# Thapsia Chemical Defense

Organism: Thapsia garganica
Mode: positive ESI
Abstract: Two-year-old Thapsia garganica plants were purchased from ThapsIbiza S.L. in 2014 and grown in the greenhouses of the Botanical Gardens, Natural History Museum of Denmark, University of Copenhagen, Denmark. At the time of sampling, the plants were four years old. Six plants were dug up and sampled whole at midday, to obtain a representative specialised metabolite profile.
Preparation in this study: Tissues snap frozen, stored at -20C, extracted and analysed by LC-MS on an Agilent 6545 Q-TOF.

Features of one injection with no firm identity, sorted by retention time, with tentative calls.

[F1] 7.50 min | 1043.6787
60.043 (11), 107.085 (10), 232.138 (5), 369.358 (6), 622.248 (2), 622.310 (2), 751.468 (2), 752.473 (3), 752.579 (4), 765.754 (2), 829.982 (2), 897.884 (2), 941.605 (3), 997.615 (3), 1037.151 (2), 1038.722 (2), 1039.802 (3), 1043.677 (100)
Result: By mass alone: 107.085 C8H11+, 60.043 C2H6NO+.

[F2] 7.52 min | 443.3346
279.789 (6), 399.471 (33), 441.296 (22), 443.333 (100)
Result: Best ion formula, uncertain: C23H48NaO6+. A better scan would help confirm this.

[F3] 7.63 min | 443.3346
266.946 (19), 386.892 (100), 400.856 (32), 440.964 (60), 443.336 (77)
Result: Best ion formula, uncertain: C23H48NaO6+. A better scan would help confirm this. Some main peaks are unassigned, so the spectrum may be mixed.

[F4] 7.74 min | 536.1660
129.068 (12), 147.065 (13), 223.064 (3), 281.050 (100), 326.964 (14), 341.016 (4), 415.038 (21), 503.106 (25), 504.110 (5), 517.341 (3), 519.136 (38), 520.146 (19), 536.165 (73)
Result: Reads as siloxane background ion. Estimated probability 0.95.

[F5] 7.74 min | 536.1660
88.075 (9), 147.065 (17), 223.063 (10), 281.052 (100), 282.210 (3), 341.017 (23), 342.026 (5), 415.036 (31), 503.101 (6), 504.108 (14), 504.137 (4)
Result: Reads as siloxane background ion. Estimated probability 0.95.

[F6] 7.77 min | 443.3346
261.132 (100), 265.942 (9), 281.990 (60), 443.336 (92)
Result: Best ion formula, uncertain: C23H48NaO6+. A better scan would help confirm this. Estimated probability 0.81.
Ranked candidates for C23H48O6 [M+Na]+: 2-[2-[2-[2-(2-tridecoxyethoxy)ethoxy]ethoxy]ethoxy]ethanol, CCCCCCCCCCCCCOCCOCCOCCOCCOCCO 20%; CC(C)CCCCCCCCCCOCCOCCOCCOCCOCCO 4%; not listed 76%
Peaks: 261.132: C10H22NaO6+ (C13H26 lost); 443.336: precursor

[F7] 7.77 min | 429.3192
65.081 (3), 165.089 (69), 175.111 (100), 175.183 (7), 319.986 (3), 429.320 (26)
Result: Best ion formula, uncertain: C22H46NaO6+. A better scan would help confirm this. Estimated probability 0.78.
Peaks: 175.111: C12H15O+; 429.320: precursor

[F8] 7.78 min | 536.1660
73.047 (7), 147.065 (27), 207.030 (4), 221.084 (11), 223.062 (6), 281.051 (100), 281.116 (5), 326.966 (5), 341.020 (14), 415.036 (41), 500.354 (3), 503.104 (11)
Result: Reads as siloxane background ion. Estimated probability 0.95.

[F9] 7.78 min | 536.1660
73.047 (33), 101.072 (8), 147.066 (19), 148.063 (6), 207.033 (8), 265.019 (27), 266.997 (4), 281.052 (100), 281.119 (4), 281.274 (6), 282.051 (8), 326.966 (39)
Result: Reads as siloxane background ion. Estimated probability 0.95.

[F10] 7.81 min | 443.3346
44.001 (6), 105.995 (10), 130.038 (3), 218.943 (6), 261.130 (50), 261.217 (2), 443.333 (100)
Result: Best ion formula, uncertain: C23H48NaO6+. A better scan would help confirm this. Estimated probability 0.81.
Ranked candidates for C23H48O6 [M+Na]+: 2-[2-[2-[2-(2-tridecoxyethoxy)ethoxy]ethoxy]ethoxy]ethanol, CCCCCCCCCCCCCOCCOCCOCCOCCOCCO 20%; CC(C)CCCCCCCCCCOCCOCCOCCOCCOCCO 4%; not listed 76%
Peaks: 261.130: C10H22NaO6+ (C13H26 lost); 443.333: precursor

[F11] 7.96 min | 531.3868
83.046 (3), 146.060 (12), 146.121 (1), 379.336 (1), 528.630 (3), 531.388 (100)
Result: Best ion formula, uncertain: C27H56NaO8+. This ion alone may not settle the call.

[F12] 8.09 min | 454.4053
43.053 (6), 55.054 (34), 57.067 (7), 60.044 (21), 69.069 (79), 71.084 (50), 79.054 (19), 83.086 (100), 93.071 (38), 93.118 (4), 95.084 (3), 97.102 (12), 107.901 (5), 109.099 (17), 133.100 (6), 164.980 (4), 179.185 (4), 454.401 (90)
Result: Best ion formula, uncertain: C31H52NO+. Estimated probability 0.84.
Peaks: 55.054: C4H7+; 60.044: C2H6NO+; 69.069: C5H9+; 71.084: C5H11+; 79.054: C6H7+; 83.086: C6H11+; 97.102: C7H13+; 133.100: C10H13+; 454.401: precursor

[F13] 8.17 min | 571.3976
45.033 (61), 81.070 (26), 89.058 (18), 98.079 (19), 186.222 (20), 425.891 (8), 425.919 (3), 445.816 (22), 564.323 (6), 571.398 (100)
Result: By mass alone: 81.070 C6H9+, 45.033 C2H5O+.

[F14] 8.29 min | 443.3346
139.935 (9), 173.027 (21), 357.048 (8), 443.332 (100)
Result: Best ion formula, uncertain: C23H48NaO6+. A better scan would help confirm this.

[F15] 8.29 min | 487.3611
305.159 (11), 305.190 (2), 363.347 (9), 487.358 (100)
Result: Best ion formula, uncertain: C25H52NaO7+. A better scan would help confirm this.
